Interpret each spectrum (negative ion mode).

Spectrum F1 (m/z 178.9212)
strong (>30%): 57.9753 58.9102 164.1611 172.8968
Reads as inorganic or metal-containing ion. The spectrum may be mixed. Retention time: 21.5 min. Energy setting: 53.

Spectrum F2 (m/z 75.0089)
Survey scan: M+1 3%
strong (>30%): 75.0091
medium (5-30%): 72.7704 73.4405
Best ion formula, uncertain: C2H3O3-. This scan alone may not settle the call. Retention time: 21.1 min. Energy setting: 53.

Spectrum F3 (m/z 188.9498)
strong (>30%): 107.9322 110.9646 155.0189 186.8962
Reads as inorganic or metal-containing ion. The spectrum may be mixed. Retention time: 21.2 min. Energy setting: 53.

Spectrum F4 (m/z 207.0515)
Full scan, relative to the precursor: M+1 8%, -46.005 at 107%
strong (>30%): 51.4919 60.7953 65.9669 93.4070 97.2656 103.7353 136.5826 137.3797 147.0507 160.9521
Best ion formula, uncertain: C8H7N4O3-. Another ion of the same compound would help confirm this. Much of the strong signal is not assigned to this ion. Retention time: 21.0 min. Energy setting: 53.

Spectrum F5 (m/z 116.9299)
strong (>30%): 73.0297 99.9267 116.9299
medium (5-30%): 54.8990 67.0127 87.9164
Reads as inorganic or metal-containing ion. The spectrum may be mixed. Retention time: 21.5 min. Energy setting: 53.

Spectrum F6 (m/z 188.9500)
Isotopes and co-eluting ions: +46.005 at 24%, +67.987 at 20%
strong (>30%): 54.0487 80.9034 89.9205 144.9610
Reads as inorganic or metal-containing ion. Retention time: 21.6 min. Energy setting: 53.

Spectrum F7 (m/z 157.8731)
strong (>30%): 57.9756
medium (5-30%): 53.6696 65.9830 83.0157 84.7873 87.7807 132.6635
Reads as inorganic or metal-containing ion. This scan alone may not settle the call. Retention time: 21.1 min. Energy setting: 53.

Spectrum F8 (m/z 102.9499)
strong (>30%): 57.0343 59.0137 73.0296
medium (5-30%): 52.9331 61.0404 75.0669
No formula scored well. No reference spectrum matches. The spectrum may be mixed. Retention time: 21.4 min. Energy setting: 53.

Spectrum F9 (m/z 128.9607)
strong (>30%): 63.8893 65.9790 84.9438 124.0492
Reads as inorganic or metal-containing ion. The spectrum may be mixed. Retention time: 21.8 min. Energy setting: 53.

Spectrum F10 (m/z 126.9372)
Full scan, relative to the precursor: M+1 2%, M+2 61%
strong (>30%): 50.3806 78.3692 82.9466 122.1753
Reads as inorganic or metal-containing ion. This scan alone may not settle the call. Retention time: 21.2 min. Energy setting: 53.

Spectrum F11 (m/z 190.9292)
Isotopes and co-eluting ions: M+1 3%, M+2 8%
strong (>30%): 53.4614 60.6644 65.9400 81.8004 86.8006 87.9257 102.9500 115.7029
Reads as inorganic or metal-containing ion. This scan alone may not settle the call. Retention time: 21.9 min. Energy setting: 53.

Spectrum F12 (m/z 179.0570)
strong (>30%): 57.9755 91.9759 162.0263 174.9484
Best ion formula, uncertain: C7H7N4O2-. Another ion of the same compound would help confirm this. Much of the strong signal is not assigned to this ion. The spectrum may be mixed. Retention time: 21.1 min. Energy setting: 53.

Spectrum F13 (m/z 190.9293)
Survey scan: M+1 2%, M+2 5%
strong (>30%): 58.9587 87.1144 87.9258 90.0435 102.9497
Reads as inorganic or metal-containing ion. Retention time: 21.2 min. Energy setting: 53.

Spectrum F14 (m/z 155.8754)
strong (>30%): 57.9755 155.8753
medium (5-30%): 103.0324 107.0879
Reads as inorganic or metal-containing ion. This scan alone may not settle the call. Retention time: 21.1 min. Energy setting: 53.

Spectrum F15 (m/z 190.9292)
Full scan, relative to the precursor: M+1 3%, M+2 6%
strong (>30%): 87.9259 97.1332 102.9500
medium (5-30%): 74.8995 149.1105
Reads as inorganic or metal-containing ion. Retention time: 21.6 min. Energy setting: 53.

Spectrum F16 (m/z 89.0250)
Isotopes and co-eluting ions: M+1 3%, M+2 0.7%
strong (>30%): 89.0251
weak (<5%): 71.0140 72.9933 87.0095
Ion C3H5O3-, likely [M-H]- of C3H6O3; structure open. Retention time: 21.3 min. Energy setting: 53.
Ranked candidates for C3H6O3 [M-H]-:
  Lactic acid, CC(O)C(=O)O: 0.17
  1,1-dihydroxypropan-2-one, CC(=O)C(O)O: 0.08
  Dihydroxyacetone, O=C(CO)CO: 0.06
  prop-2-ene-1,1,2-triol, C=C(O)C(O)O: 0.05
  3,3-dihydroxypropanal, O=CCC(O)O: 0.04
  other: 0.60
Fragment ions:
  m/z 71.0140 C3H3O2-
  m/z 72.9933 C2HO3-
  m/z 89.0251 C3H5O3- (precursor)

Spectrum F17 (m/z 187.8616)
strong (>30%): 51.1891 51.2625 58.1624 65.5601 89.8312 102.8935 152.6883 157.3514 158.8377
Reads as inorganic or metal-containing ion. This scan alone may not settle the call. Retention time: 21.2 min. Energy setting: 53.

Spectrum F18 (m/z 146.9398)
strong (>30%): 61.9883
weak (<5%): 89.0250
Reads as inorganic or metal-containing ion. This scan alone may not settle the call. The spectrum may be mixed. Retention time: 21.8 min. Energy setting: 53.

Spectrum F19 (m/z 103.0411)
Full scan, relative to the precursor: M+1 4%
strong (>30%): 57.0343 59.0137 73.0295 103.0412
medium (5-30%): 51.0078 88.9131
No formula scored well. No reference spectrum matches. Retention time: 21.1 min. Energy setting: 53.

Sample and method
Sample origin: Rattus norvegicus
Instrument: Thermo Q Exactive Orbitrap
Time: 3 weeks treatment
Treatment: fluoxetine
Material: serum
Health: control (group housed)
Dose: 15 mg/kg/day
This injection: group: Control
Data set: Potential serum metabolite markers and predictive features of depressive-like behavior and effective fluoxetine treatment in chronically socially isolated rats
